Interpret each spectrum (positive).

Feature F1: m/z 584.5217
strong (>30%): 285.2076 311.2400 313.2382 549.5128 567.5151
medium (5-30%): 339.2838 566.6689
Best ion formula, uncertain: C35H70NO5+. tR 3357 s.

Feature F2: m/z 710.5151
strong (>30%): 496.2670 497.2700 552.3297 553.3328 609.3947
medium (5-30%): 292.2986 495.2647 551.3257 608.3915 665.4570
Neutral losses: C2H7N to 665.4570. Formula candidates: C40H72NO9+, score 0.55. If right, neutral C40H71NO9, [M+H]+. If C40H72NO9+: fragments: 665.4570 C38H65O9+, 609.3947 C34H57O9+, 553.3328 C30H49O9+, 292.2986 C20H38N+. tR 3358 s.

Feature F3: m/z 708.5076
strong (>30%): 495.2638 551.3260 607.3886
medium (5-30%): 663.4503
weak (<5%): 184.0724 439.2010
Neutral losses: C2H7N to 663.4503. Formula candidates: C44H71NO4P+, score 0.13. tR 3353 s.

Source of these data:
Source: Mus musculus
Acquired on: LTQ Orbitrap Velos Pro
Material: lung
Method: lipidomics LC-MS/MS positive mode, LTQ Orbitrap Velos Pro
Time: 2 days
Title: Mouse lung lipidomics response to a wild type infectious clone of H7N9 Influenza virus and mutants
